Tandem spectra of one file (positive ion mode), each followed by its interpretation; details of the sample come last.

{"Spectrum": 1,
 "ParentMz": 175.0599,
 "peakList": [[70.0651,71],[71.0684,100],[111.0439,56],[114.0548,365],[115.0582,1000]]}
Ion formula probably C7H11O5+. Some main peaks are unassigned, so the spectrum may be mixed. Eluted at 154 s.

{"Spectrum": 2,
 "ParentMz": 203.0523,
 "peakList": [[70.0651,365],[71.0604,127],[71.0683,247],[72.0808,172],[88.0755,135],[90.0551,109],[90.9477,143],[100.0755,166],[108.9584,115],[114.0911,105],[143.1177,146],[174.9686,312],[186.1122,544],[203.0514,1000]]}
Fragments with one fitting formula: 71.0604 C3H7N2+. Eluted at 217 s.

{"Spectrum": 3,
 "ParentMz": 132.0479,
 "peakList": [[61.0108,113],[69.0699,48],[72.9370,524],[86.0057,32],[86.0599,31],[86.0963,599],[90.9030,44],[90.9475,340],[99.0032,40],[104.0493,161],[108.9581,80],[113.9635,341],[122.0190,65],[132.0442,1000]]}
Fragments with one fitting formula: 86.0599 C4H8NO+, 69.0699 C5H9+. Eluted at 259 s.

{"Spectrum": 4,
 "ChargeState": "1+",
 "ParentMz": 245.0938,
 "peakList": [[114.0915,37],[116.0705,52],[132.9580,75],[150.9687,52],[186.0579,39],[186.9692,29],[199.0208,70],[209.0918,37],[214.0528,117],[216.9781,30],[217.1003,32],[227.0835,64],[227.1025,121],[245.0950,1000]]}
Mass differences fit H2O to 227.0835, CH5N to 214.0528. Fragments with one fitting formula: 116.0705 C5H10NO2+, 114.0915 C6H12NO+. Eluted at 267 s.

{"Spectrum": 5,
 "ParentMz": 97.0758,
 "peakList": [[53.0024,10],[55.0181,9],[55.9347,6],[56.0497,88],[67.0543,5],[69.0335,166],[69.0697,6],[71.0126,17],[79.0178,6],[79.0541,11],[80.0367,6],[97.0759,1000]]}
Ion formula probably C5H9N2+. Eluted at 166 s.

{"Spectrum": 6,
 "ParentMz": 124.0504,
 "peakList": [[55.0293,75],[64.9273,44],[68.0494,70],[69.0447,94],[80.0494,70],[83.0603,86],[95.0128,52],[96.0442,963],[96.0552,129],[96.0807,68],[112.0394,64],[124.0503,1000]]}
Composition C5H6N3O+; not identified further. Eluted at 196 s.

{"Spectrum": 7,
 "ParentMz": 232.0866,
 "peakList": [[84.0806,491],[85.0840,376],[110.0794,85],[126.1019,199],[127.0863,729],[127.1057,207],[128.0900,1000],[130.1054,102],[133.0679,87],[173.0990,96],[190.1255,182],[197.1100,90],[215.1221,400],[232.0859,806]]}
Fragments with one fitting formula: 127.0863 C6H11N2O+, 126.1019 C6H12N3+. Eluted at 272 s.

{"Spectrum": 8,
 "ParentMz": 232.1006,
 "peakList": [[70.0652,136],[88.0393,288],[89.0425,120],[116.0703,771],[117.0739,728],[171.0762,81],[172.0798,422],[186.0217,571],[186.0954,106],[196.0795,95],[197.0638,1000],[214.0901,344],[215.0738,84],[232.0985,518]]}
Composition C9H15N2O5+; not identified further. The selected precursor is its M+1 isotope peak. Eluted at 168 s.

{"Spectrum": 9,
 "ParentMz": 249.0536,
 "peakList": [[107.0603,56,"C6H7N2+"],[119.0600,40,"C7H7N2+"],[121.0760,62,"C7H9N2+"],[131.0600,50,"C8H7N2+"],[133.0759,333,"C8H9N2+"],[149.0708,427,"C8H9N2O+ (H4O4S lost)"],[151.0864,293,"C8H11N2O+ (H2O4S lost)"],[160.0052,43,"C5H6NO3S+ (C3H7NO2 lost)"],[167.0811,70,"C8H11N2O2+ (H2O3S lost)"],[176.1182,34],[217.8761,34],[231.0428,745,"C8H11N2O4S+ (H2O lost)"],[232.0271,104,"C8H10NO5S+ (NH3 lost)"],[249.0534,1000,"C8H13N2O5S+ (precursor)"]]}
Ion formula probably C8H13N2O5S+. Confidence 0.79. Eluted at 202 s.

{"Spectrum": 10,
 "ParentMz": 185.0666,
 "peakList": [[70.0643,45,"C4H8N+"],[71.0595,152,"C3H7N2+"],[72.0629,86],[86.0599,35],[114.0297,33],[125.0708,74],[126.0746,145],[126.0909,82],[139.0865,47],[142.0246,156,"C4H4N3O3+ (C2H5N lost)"],[157.0718,953,"C5H9N4O2+ (CO lost)"],[157.1167,169],[167.0561,1000,"C6H7N4O2+ (H2O lost)"],[185.0671,94,"C6H9N4O3+ (precursor)"]]}
Ion C6H9N4O3+, likely [M+H]+ of C6H8N4O3; structure open. Confidence 0.85. Eluted at 163 s.

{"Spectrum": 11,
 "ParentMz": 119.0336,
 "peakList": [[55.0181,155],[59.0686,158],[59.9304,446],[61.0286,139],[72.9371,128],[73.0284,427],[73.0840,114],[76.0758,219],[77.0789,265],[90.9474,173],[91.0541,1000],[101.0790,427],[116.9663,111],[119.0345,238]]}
Ion C4H7O4+, likely [M+H]+ of C4H6O4; structure open. Some main peaks are unassigned, so the spectrum may be mixed. Eluted at 209 s.

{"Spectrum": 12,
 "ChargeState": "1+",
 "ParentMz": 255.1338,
 "peakList": [[84.0807,27,"C5H10N+"],[92.0776,15],[126.0544,55,"C6H8NO2+"],[130.0869,23,"C6H12NO2+"],[172.2160,15],[186.9583,17],[192.1016,43,"C11H14NO2+ (CH5NO2 lost)"],[210.1122,309,"C11H16NO3+ (CH3NO lost)"],[227.0080,22],[231.9649,18],[236.9927,24],[238.0672,29],[245.0190,40],[255.1334,1000,"C12H19N2O4+ (precursor)"]]}
Ion C12H19N2O4+, likely [M+H]+ of C12H18N2O4; structure open. Class: Carboxylic acids and derivatives. This scan alone may not settle the call. Confidence 0.75. Eluted at 229 s.
Ranked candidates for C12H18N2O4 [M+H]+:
  Furosine, NC(CCCCNCC(=O)c1ccco1)C(=O)O (0.07)
  Pyridosine, Cc1cc(=O)c(O)cn1CCCCC(N)C(=O)O (0.04)
  none of these (0.89)

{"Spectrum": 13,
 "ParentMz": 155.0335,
 "peakList": [[55.9346,215],[59.0494,767],[67.0179,165,"C4H3O+ (C3H4O3 lost)"],[69.0335,106,"C4H5O+ (C3H2O3 lost)"],[71.0491,133,"C4H7O+ (C3O3 lost)"],[72.9370,85],[84.0442,91],[90.9475,121],[99.0439,688,"C5H7O2+ (C2O2 lost)"],[113.9635,103],[127.0388,1000,"C6H7O3+ (CO lost)"],[128.9505,244],[146.9613,196],[155.0338,635,"C7H7O4+ (precursor)"]]}
Ion C7H7O4+, likely [M+H]+ of C7H6O4; structure open. Confidence 0.82. Eluted at 267 s.

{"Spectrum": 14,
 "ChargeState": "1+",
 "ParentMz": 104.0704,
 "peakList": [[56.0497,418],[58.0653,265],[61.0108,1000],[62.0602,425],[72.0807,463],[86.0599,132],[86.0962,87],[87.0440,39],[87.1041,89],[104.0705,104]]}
Ion C4H10NO2+, likely [M+H]+ of C4H9NO2; structure open. Eluted at 161 s.

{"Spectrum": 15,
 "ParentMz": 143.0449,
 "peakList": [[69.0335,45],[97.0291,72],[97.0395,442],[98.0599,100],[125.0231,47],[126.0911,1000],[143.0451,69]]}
Ion C5H7N2O3+, likely [M+H]+ of C5H6N2O3; structure open. Some main peaks are unassigned, so the spectrum may be mixed. Eluted at 181 s.

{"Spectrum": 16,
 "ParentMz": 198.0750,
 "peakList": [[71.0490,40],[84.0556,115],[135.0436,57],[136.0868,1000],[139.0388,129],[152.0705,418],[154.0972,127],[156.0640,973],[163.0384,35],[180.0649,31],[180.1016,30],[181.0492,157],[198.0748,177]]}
Composition C9H12NO4+; not identified further. Eluted at 169 s.

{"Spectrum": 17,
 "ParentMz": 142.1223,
 "peakList": [[55.0545,29,"C4H7+ (C4H9NO lost)"],[56.9424,35],[69.0699,39,"C5H9+ (C3H7NO lost)"],[72.9370,54],[90.9475,47],[96.0806,261,"C6H10N+ (C2H6O lost)"],[100.0755,51,"C5H10NO+ (C3H6 lost)"],[113.9635,97],[114.0662,27],[124.0392,35],[124.0755,19],[131.9741,65],[139.0502,17],[142.1225,1000,"C8H16NO+ (precursor)"]]}
Composition C8H16NO+; not identified further. This scan alone may not settle the call. Confidence 0.96. Eluted at 158 s.

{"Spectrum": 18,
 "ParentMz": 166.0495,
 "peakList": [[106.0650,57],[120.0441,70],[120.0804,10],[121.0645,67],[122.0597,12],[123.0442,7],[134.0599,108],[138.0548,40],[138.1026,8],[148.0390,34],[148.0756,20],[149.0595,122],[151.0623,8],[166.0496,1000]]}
Composition C8H8NO3+; not identified further. Eluted at 153 s.

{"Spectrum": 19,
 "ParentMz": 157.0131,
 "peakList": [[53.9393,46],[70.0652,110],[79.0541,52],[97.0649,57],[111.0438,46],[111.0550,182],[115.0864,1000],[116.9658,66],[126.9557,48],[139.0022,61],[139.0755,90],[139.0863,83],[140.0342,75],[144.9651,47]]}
Unknown. Eluted at 234 s.

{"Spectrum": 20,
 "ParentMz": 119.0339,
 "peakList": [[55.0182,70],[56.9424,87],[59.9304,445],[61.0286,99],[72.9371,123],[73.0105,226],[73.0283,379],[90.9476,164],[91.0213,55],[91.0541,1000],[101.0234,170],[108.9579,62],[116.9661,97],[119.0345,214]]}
Ion C4H7O4+, likely [M+H]+ of C4H6O4; structure open. Some main peaks are unassigned, so the spectrum may be mixed. Eluted at 258 s.

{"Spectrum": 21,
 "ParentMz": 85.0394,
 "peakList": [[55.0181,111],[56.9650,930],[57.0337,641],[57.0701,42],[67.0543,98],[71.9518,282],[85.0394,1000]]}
Fragments with one fitting formula: 57.0337 C3H5O+, 55.0181 C3H3O+. Eluted at 232 s.

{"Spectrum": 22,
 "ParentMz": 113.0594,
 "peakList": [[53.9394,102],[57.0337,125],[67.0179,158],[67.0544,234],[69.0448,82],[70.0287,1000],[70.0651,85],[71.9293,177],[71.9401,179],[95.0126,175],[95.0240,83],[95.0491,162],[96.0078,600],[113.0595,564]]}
Ion C6H9O2+, likely [M+H]+ of C6H8O2; structure open. Eluted at 251 s.

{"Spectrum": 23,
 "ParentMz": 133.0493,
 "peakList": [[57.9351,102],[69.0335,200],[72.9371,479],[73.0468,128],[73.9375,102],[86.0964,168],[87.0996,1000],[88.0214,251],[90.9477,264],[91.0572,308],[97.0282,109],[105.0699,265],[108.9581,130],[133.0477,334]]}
Mass differences fit 2 H2O to 97.0282, CH2O2 + H2O to 69.0335. Fragments with one fitting formula: 69.0335 C4H5O+. Eluted at 265 s.

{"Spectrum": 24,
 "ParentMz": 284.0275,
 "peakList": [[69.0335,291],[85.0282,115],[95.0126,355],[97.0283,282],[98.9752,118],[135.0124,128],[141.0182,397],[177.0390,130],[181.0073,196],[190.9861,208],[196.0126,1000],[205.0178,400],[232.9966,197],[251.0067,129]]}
Fragments with one fitting formula: 141.0182 C6H5O4+, 97.0283 C5H5O2+, 95.0126 C5H3O2+, 69.0335 C4H5O+. Eluted at 152 s.

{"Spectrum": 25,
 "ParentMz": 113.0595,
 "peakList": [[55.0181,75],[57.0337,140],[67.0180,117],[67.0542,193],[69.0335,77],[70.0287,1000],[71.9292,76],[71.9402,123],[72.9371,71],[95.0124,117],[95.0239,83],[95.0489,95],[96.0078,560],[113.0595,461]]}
Composition C6H9O2+; not identified further. Eluted at 199 s.

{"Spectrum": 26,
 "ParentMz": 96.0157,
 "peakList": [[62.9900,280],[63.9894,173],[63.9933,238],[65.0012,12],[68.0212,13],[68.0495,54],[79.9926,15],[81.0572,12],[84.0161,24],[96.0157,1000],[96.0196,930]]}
Mass differences fit CH4O to 63.9894. Eluted at 153 s.

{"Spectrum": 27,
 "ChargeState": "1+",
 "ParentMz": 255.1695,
 "peakList": [[84.0806,153,"C5H10N+"],[110.0712,59],[114.0912,1000,"C6H12NO+"],[126.0548,122,"C6H8NO2+"],[130.0862,138,"C6H12NO2+"],[207.0703,62],[237.0802,75]]}
Ion formula probably C13H23N2O3+. Another ion of the same compound would help confirm this. Confidence 0.74. Eluted at 161 s.

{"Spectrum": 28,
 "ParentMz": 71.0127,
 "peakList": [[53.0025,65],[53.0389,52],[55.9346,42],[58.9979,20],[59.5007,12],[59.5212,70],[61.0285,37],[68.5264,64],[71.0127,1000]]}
Composition C3H3O2+; not identified further. Possibly formed in the source. Eluted at 264 s.

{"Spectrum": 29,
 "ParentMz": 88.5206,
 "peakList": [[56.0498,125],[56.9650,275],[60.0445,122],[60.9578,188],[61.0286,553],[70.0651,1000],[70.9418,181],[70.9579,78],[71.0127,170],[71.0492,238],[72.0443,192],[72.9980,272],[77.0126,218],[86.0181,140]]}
Not annotated. Eluted at 225 s.

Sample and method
Sample origin: Homo sapiens
Preparation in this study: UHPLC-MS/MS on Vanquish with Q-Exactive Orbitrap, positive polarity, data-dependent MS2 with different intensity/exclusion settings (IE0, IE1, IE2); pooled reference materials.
This injection: method: LC-MS/MS positive, data-dependent MS2 setting IE2; material: urine; treatment: nonsmokers
Study: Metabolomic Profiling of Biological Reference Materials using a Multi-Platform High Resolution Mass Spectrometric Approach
